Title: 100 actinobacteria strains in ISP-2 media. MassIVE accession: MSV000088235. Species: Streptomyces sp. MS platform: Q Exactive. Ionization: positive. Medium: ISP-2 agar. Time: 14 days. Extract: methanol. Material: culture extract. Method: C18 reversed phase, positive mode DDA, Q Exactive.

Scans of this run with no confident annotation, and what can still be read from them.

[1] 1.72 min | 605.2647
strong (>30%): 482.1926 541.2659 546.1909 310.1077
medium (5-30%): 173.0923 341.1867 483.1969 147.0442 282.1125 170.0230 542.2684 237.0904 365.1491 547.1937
Losses from the precursor: C3H9N to 546.1909. Small ions: 173.0923 C7H13N2O3+. No confident formula. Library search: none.

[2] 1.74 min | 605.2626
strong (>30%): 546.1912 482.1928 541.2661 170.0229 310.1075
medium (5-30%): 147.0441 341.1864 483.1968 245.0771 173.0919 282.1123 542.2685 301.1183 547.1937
Losses from the precursor: C3H9N to 546.1912. Small ions: 173.0919 C7H13N2O3+. No confident formula. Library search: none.

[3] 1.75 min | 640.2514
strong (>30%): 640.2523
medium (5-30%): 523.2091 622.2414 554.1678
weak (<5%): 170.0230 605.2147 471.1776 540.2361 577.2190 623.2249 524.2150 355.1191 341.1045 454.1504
Losses from the precursor: NH3 to 623.2249, H2O to 622.2414, H2O + NH3 to 605.2147. Ranked ion formulas (unconfirmed): C35H39NNaO9+ (100% of fragment height); C32H38N3O11+ (100% of fragment height). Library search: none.

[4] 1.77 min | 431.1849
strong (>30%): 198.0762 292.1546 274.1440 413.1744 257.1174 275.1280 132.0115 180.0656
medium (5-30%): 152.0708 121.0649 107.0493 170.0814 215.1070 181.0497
Likely calcium adduct ion: CaC18H34N3O4Cl+.

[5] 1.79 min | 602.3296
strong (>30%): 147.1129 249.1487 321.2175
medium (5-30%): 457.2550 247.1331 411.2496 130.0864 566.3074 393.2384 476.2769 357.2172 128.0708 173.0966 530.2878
Losses from the precursor: 2 H2O to 566.3074. Small ions: 147.1129 C6H15N2O2+, 130.0864 C6H12NO2+, 128.0708 C6H10NO2+. Ranked ion formulas (unconfirmed): C28H48N3O11+ (93% of fragment height). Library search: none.

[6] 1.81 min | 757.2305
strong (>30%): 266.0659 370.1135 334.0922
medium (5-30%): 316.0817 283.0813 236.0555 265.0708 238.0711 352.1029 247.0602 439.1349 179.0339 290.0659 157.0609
Small ions: 157.0609 C6H9N2O3+. Ranked ion formulas (unconfirmed): C32H41N2O19+ (100% of fragment height). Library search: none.

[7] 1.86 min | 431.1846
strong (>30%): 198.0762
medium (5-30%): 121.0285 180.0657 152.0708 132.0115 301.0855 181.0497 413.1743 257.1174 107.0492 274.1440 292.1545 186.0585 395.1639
Likely calcium adduct ion: CaC18H34N3O4Cl+.

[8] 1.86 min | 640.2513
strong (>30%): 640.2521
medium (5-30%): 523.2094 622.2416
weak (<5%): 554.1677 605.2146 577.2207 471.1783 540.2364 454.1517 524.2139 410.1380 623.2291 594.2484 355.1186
Losses from the precursor: H2O to 622.2416, H2O + NH3 to 605.2146, CH2O2 to 594.2484. Ranked ion formulas (unconfirmed): C32H38N3O11+ (96% of fragment height). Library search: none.

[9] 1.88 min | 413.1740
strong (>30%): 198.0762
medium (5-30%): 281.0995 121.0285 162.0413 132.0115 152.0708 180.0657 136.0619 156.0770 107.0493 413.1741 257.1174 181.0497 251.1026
Ion formula probably C19H29N2O6S+.
Annotated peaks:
  107.0493: C7H7O+
  121.0285: C7H5O2+
  132.0115: C4H6NO2S+
  152.0708: C8H10NO2+
  180.0657: C9H10NO3+
  181.0497: C9H9O4+
  198.0762: C9H12NO4+
  251.1026: C12H15N2O4+
  281.0995: C18H17OS+
  413.1741: C19H29N2O6S+ precursor

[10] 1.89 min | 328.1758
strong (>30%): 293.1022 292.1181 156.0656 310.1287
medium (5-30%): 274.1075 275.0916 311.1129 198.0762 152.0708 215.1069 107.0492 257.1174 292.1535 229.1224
Ion formula probably C16H26NO6+. Much of the strong signal is not assigned to this ion.

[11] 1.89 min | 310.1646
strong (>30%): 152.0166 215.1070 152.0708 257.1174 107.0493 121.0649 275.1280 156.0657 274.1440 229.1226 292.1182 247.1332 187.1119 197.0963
Composition C16H24NO5+; not identified further.
Annotated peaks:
  107.0493: C7H7O+
  121.0649: C8H9O+
  152.0708: C8H10NO2+
  156.0657: C7H10NO3+
  187.1119: C13H15O+
  197.0963: C14H13O+
  215.1070: C14H15O2+ (C2H9NO3 lost)
  229.1226: C15H17O2+ (CH7NO3 lost)
  247.1332: C15H19O3+ (CH5NO2 lost)
  257.1174: C16H17O3+ (2 H2O + NH3 lost)
  274.1440: C16H20NO3+ (2 H2O lost)
  275.1280: C16H19O4+ (H2O + NH3 lost)

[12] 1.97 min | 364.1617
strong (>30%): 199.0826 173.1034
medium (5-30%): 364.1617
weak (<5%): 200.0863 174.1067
Ion C16H22N5O5+, likely [M+H]+ of C16H21N5O5; structure open.
Annotated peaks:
  173.1034: C6H13N4O2+
  199.0826: C7H11N4O3+
  364.1617: C16H22N5O5+ precursor

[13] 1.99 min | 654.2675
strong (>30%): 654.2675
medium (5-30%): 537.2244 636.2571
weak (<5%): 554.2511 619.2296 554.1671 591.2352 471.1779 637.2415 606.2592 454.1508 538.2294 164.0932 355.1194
Losses from the precursor: NH3 to 637.2415, H2O to 636.2571, H2O + NH3 to 619.2296. Ranked ion formulas (unconfirmed): C33H40N3O11+ (96% of fragment height). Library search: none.

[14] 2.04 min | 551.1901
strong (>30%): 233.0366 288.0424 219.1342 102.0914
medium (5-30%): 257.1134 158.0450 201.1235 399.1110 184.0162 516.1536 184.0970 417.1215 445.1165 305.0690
Losses from the precursor: H2O + NH3 to 516.1536. Ranked ion formulas (unconfirmed): C22H35N2O12S+ (100% of fragment height). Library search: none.

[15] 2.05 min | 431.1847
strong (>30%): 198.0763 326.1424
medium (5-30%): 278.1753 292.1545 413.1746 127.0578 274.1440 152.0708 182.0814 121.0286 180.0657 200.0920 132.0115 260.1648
Likely calcium adduct ion: CaC18H34N3O4Cl+.

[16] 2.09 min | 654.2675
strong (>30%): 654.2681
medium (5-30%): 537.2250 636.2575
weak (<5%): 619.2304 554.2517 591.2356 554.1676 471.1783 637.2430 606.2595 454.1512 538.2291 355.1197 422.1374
Losses from the precursor: NH3 to 637.2430, H2O to 636.2575, H2O + NH3 to 619.2304. Ranked ion formulas (unconfirmed): C36H41NNaO9+ (96% of fragment height); C33H40N3O11+ (100% of fragment height). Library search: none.

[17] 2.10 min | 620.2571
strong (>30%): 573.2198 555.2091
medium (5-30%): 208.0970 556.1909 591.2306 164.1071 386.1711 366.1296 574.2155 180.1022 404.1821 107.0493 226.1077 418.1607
Losses from the precursor: C2H6O to 574.2155. Small ions: 107.0493 C7H7O+. No confident formula. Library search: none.

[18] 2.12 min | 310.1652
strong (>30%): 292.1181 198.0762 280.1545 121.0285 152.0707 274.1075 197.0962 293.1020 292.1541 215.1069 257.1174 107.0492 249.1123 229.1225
Composition C16H24NO5+; not identified further.
Annotated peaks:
  107.0492: C7H7O+
  121.0285: C7H5O2+
  152.0707: C8H10NO2+
  197.0962: C14H13O+
  198.0762: C9H12NO4+
  215.1069: C14H15O2+ (C2H9NO3 lost)
  229.1225: C15H17O2+ (CH7NO3 lost)
  249.1123: C14H17O4+ (C2H7NO lost)
  257.1174: C16H17O3+ (2 H2O + NH3 lost)
  280.1545: C15H22NO4+ (CH2O lost)
  292.1541: C16H22NO4+ (H2O lost)

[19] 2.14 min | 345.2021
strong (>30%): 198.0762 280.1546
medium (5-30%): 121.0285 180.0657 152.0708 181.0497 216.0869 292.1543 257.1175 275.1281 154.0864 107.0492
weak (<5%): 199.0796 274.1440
Ion C16H29N2O6+, likely [M+NH4]+ of C16H25NO6; structure open.
Annotated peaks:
  107.0492: C7H7O+
  121.0285: C7H5O2+
  152.0708: C8H10NO2+
  154.0864: C8H12NO2+
  180.0657: C9H10NO3+
  181.0497: C9H9O4+
  198.0762: C9H12NO4+
  216.0869: C9H14NO5+
  274.1440: C16H20NO3+ (H9NO3 lost)
  280.1546: C15H22NO4+ (CH7NO2 lost)
  292.1543: C16H22NO4+ (2 H2O + NH3 lost)

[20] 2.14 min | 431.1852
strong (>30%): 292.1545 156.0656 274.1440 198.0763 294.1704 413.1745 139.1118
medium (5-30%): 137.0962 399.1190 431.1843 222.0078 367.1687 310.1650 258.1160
Losses from the precursor: H2O to 413.1745, CH2O2 + H2O to 367.1687. Ranked ion formulas (unconfirmed): C19H31N2O7S+ (95% of fragment height). Top candidate: [M+H]+ of C19H30N2O7S. Assuming C19H31N2O7S+: assigned ions: 413.1745 C19H29N2O6S+, 367.1687 C18H27N2O4S+, 310.1650 C16H24NO5+, 294.1704 C16H24NO4+, 292.1545 C16H22NO4+, 274.1440 C16H20NO3+, 258.1160 C12H20NO3S+, 222.0078 C6H8NO6S+, 198.0763 C9H12NO4+, 156.0656 C7H10NO3+, 139.1118 C9H15O+, 137.0962 C9H13O+. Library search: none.

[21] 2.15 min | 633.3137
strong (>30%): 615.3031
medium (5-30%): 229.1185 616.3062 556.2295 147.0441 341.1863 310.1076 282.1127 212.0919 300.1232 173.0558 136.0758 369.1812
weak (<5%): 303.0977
Ion formula probably C31H45N4O10+.
Annotated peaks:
  136.0758: C8H10NO+
  147.0441: C9H7O2+
  173.0558: C6H9N2O4+
  212.0919: C10H14NO4+
  229.1185: C10H17N2O4+
  282.1127: C17H16NO3+
  300.1232: C17H18NO4+
  303.0977: C15H15N2O5+
  310.1076: C18H16NO4+
  341.1863: C20H25N2O3+
  369.1812: C21H25N2O4+
  556.2295: C28H34N3O9+ (C3H11NO lost)
  615.3031: C31H43N4O9+ (H2O lost)

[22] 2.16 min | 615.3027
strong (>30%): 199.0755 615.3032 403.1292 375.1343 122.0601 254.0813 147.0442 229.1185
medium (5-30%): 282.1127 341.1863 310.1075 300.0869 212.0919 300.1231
Ion formula probably C31H43N4O9+. A better scan would help confirm this.
Annotated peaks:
  122.0601: C7H8NO+
  147.0442: C9H7O2+
  199.0755: C13H11O2+
  212.0919: C10H14NO4+
  229.1185: C10H17N2O4+
  254.0813: C15H12NO3+
  282.1127: C17H16NO3+
  300.0869: C16H14NO5+
  300.1231: C17H18NO4+
  310.1075: C18H16NO4+
  341.1863: C20H25N2O3+
  615.3032: C31H43N4O9+ precursor

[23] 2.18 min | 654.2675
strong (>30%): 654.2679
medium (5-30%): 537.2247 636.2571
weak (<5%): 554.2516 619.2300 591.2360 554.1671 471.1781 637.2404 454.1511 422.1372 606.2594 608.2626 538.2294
Losses from the precursor: NH3 to 637.2404, H2O to 636.2571, H2O + NH3 to 619.2300, CH2O2 to 608.2626. Ranked ion formulas (unconfirmed): C33H40N3O11+ (100% of fragment height). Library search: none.

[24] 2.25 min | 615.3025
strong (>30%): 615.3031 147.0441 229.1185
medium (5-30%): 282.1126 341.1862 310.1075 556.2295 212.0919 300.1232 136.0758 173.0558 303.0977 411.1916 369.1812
Ion formula probably C31H43N4O9+.
Annotated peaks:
  136.0758: C8H10NO+
  147.0441: C9H7O2+
  173.0558: C6H9N2O4+
  212.0919: C10H14NO4+
  229.1185: C10H17N2O4+
  282.1126: C17H16NO3+
  300.1232: C17H18NO4+
  303.0977: C15H15N2O5+
  310.1075: C18H16NO4+
  341.1862: C20H25N2O3+
  369.1812: C21H25N2O4+
  411.1916: C23H27N2O5+
  556.2295: C28H34N3O9+ (C3H9N lost)
  615.3031: C31H43N4O9+ precursor

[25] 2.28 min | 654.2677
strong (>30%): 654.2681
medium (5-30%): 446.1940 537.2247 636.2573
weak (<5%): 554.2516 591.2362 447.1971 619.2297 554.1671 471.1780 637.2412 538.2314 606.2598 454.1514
Losses from the precursor: H2O to 636.2573, H2O + NH3 to 619.2297. Ranked ion formulas (unconfirmed): C36H41NNaO9+ (95% of fragment height). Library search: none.

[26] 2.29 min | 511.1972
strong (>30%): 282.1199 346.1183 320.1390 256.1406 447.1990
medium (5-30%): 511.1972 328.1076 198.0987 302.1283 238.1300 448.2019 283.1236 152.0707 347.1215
No confident formula. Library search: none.

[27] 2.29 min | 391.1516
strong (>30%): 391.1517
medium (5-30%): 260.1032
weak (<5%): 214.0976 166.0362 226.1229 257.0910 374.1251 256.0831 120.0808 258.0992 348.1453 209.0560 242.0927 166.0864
Ion C20H19N6O3+, likely [M+H]+ of C20H18N6O3; structure open.
Annotated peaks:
  120.0808: C8H10N+
  166.0362: C5H4N5O2+
  214.0976: C12H12N3O+
  226.1229: C15H16NO+
  242.0927: C13H12N3O2+
  256.0831: C12H10N5O2+
  258.0992: C12H12N5O2+
  260.1032: C13H14N3O3+
  348.1453: C19H18N5O2+ (HNCO lost)
  374.1251: C20H16N5O3+ (NH3 lost)
  391.1517: C20H19N6O3+ precursor

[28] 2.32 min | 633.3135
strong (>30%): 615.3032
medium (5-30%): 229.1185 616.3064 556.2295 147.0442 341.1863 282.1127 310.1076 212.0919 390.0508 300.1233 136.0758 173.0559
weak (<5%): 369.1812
Ion formula probably C31H45N4O10+.
Annotated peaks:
  136.0758: C8H10NO+
  147.0442: C9H7O2+
  173.0559: C6H9N2O4+
  212.0919: C10H14NO4+
  229.1185: C10H17N2O4+
  282.1127: C17H16NO3+
  300.1233: C17H18NO4+
  310.1076: C18H16NO4+
  341.1863: C20H25N2O3+
  369.1812: C21H25N2O4+
  556.2295: C28H34N3O9+ (C3H11NO lost)
  615.3032: C31H43N4O9+ (H2O lost)

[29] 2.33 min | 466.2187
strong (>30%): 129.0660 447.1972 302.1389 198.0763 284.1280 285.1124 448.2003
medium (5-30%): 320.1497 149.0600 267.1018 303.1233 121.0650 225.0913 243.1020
Ion C22H32N3O8+, likely [M+H]+ of C22H31N3O8; structure open.
Annotated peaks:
  121.0650: C8H9O+
  129.0660: C5H9N2O2+
  149.0600: C9H9O2+
  198.0763: C9H12NO4+
  225.0913: C15H13O2+
  243.1020: C15H15O3+
  284.1280: C17H18NO3+
  285.1124: C17H17O4+
  302.1389: C17H20NO4+
  303.1233: C17H19O5+
  320.1497: C17H22NO5+
